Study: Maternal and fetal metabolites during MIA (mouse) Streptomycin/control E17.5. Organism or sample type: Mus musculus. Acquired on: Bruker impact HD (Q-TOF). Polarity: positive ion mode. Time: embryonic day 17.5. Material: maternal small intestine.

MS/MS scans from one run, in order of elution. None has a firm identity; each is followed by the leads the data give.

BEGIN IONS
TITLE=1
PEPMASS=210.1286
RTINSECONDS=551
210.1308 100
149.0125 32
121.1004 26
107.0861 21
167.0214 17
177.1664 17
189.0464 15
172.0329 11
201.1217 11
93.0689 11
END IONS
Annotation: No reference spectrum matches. No confident formula.

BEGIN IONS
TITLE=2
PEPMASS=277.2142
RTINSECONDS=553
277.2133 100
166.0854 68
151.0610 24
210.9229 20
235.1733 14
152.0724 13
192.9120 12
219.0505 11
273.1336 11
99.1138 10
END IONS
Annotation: Composition C16H30NaO2+; not identified further. Another ion of the same compound would help confirm this. Some main peaks are unassigned, so the spectrum may be mixed.

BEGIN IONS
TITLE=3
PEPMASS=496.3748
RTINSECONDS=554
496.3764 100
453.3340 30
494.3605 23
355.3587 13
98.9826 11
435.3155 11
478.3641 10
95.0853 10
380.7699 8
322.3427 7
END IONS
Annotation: Best ion formula, uncertain: C25H55NO6P+. A better scan would help confirm this.

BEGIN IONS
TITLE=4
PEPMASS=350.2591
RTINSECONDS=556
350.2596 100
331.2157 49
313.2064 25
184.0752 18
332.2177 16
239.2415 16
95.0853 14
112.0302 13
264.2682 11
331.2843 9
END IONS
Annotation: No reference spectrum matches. No confident formula. Small ions: 95.0853 C7H11+.

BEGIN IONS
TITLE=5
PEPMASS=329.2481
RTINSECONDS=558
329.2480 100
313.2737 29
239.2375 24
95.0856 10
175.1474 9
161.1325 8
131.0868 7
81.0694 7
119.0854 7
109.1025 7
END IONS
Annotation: Composition C22H33O2+; not identified further.
Peak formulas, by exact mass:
m/z 329.2480 C22H33O2+ (precursor)
m/z 175.1474 C13H19+
m/z 161.1325 C12H17+
m/z 119.0854 C9H11+
m/z 95.0856 C7H11+
m/z 81.0694 C6H9+

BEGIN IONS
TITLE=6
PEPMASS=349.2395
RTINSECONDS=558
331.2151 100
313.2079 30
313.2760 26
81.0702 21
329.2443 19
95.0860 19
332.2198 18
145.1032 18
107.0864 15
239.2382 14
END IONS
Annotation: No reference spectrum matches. No confident formula. Small ions: 107.0864 C8H11+, 95.0860 C7H11+, 81.0702 C6H9+.

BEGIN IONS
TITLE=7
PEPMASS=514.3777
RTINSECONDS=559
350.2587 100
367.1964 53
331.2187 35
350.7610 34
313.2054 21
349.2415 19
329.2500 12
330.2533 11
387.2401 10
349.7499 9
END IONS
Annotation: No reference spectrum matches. No confident formula.

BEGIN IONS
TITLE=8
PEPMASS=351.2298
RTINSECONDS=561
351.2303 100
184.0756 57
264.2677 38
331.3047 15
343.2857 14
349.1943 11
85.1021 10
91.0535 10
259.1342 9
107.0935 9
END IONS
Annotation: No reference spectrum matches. No confident formula. Small ions: 85.1021 C6H13+.

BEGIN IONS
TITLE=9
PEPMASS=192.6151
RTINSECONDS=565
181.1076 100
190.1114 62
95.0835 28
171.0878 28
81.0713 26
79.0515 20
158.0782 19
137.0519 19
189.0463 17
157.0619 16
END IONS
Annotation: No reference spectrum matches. No confident formula.

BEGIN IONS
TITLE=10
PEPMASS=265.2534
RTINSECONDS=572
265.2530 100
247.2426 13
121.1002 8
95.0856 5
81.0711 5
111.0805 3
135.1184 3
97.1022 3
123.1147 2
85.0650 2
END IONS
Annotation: C18H33O+; most likely C18H34O2 as [M+H-H2O]+. No structure assigned.
Peak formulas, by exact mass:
m/z 265.2530 C18H33O+ (precursor)
m/z 247.2426 C18H31+
m/z 111.0805 C7H11O+
m/z 97.1022 C7H13+
m/z 95.0856 C7H11+
m/z 85.0650 C5H9O+

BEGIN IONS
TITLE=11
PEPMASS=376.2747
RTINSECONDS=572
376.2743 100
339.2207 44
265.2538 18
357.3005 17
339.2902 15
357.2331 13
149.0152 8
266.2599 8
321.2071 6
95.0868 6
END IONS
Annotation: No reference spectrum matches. No confident formula.

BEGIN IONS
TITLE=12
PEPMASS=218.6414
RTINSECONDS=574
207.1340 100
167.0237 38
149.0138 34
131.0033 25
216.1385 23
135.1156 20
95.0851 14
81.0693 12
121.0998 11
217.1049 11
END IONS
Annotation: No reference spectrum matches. No confident formula.

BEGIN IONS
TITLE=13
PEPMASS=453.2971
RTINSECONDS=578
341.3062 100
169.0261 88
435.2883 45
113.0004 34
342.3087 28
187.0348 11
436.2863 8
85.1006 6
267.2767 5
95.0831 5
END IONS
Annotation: Tentatively CCCCCCCCCCCCCCCCCC(=O)OCC(O)COP(=O)(O)OC or a related isomer (C22H45O7P, [M+H]+). Class: Glycerophospholipids.
Chance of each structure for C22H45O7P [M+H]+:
CCCCCCCCCCCCCCCCCC(=O)OCC(O)COP(=O)(O)OC, p=0.37
CCCCCCCCCCCCCCCCCC(=O)OC(CO)COP(=O)(O)OC (in silico), p=0.03
none of these, p=0.60
Peak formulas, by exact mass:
m/z 435.2883 C22H44O6P+
m/z 341.3062 C21H41O3+
m/z 169.0261 C4H10O5P+
m/z 113.0004 CH6O4P+
m/z 85.1006 C6H13+

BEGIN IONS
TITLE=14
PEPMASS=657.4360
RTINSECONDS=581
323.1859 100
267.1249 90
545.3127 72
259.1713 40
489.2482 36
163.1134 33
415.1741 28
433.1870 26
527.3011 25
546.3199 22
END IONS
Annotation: Tentatively CC(C)(C)c1cc(CCC(=O)OCC(CO)(CO)COC(=O)CCc2cc(C(C)(C)C)c(O)c(C(C)(C)C)c2)cc(C(C)(C)C)c1O or a related isomer (C39H60O8, [M+H]+). Class: Benzene and substituted derivatives.
Chance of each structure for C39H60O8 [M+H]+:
CC(C)(C)c1cc(CCC(=O)OCC(CO)(CO)COC(=O)CCc2cc(C(C)(C)C)c(O)c(C(C)(C)C)c2)cc(C(C)(C)C)c1O, p=0.35
CC(C)(C)c1cc(CCC(=O)OCC(C)(COC(=O)CCc2cc(C(C)(C)C)c(O)c(C(C)(C)C)c2)C(O)O)cc(C(C)(C)C)c1O, p=0.04
none of these, p=0.61
Peak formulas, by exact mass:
m/z 546.3199 C31H46O8+•
m/z 545.3127 C31H45O8+
m/z 527.3011 C31H43O7+
m/z 489.2482 C27H37O8+
m/z 433.1870 C23H29O8+
m/z 415.1741 C23H27O7+
m/z 323.1859 C18H27O5+

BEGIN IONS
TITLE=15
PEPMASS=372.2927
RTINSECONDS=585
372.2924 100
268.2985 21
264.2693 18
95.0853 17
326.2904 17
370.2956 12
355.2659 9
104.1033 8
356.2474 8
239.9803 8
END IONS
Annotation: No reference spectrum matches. No confident formula. Precursor loses NH3 to 355.2659. Small ions: 95.0853 C7H11+.

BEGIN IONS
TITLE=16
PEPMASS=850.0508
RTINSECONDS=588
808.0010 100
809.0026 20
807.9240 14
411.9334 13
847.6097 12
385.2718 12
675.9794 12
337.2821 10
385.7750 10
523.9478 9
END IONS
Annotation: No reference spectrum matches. No confident formula. Precursor loses C3H6 to 808.0010.

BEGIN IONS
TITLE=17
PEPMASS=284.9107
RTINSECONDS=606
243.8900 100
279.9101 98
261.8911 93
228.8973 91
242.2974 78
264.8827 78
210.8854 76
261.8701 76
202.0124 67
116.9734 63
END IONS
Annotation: Reads as inorganic or metal-containing ion.

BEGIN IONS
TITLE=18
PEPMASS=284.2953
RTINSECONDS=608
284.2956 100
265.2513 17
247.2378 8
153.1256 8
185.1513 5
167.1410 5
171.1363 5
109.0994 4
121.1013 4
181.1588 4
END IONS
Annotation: Best ion formula, uncertain: C18H38NO+.

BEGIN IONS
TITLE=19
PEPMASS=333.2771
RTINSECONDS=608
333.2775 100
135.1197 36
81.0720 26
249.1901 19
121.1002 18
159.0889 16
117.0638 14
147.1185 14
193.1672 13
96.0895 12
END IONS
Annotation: Composition C20H38NaO2+; not identified further. Another ion of the same compound would help confirm this.

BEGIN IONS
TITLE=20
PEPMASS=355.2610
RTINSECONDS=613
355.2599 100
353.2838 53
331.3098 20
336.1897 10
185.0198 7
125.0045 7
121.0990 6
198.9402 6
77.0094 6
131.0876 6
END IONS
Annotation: Composition C22H36NaO2+; not identified further. Another ion of the same compound would help confirm this.

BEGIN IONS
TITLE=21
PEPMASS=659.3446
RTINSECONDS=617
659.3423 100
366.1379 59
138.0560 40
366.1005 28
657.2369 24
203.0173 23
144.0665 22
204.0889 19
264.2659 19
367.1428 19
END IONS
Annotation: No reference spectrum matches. No confident formula. Small ions: 144.0665 C6H10NO3+, 138.0560 C7H8NO2+.

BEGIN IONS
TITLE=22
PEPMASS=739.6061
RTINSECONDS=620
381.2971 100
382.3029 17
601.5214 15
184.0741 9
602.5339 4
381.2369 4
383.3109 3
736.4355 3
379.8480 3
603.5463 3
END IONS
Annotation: A weak lead: MG 18:0, C21H42O4, [2M+Na]+. Another ion of the same compound would help confirm this.
Peak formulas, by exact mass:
m/z 601.5214 C39H69O4+
m/z 381.2971 C21H42NaO4+

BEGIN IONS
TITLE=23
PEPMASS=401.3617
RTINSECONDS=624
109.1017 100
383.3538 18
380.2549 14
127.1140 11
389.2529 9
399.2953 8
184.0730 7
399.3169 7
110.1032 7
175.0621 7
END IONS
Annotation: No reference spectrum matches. Ranked ion formulas (unconfirmed): C24H49O4+, score 0.37. Small ions: 109.1017 C8H13+.

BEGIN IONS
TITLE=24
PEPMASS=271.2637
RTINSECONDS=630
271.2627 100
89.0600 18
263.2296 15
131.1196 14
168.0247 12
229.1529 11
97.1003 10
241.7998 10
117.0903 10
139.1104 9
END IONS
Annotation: Best ion formula, uncertain: C17H35O2+.

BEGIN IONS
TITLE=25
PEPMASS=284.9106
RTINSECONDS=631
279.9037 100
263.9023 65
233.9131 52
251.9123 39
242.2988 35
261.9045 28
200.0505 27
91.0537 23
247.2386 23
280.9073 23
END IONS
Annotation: Reads as inorganic or metal-containing ion.

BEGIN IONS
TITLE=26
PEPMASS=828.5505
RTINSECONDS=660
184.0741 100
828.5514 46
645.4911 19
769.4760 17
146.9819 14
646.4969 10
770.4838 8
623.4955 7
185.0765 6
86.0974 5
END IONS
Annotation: Best ion formula, uncertain: C46H80NNaO8P+. Class: Glycerophospholipids.
Peak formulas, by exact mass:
m/z 828.5514 C46H80NNaO8P+ (precursor)
m/z 769.4760 C43H71NaO8P+
m/z 645.4911 C43H65O4+
m/z 146.9819 C2H5NaO4P+
m/z 86.0974 C5H12N+

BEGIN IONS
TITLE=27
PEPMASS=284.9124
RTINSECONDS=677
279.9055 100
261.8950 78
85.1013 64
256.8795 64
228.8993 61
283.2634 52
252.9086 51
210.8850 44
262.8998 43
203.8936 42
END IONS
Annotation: Reads as inorganic or metal-containing ion.

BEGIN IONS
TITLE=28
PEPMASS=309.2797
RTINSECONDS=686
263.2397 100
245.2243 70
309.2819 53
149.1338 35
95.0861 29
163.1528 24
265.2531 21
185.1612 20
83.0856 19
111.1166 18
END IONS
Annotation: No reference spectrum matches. No confident formula. Small ions: 111.1166 C8H15+, 95.0861 C7H11+, 83.0856 C6H11+.

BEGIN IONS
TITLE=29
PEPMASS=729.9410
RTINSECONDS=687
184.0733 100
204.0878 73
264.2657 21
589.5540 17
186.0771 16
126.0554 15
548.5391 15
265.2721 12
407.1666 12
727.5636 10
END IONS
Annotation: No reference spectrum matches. No confident formula. Small ions: 126.0554 C6H8NO2+.

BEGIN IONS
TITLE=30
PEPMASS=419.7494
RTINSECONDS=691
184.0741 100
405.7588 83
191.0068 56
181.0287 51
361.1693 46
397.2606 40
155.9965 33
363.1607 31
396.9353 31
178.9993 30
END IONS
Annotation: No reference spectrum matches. No confident formula.
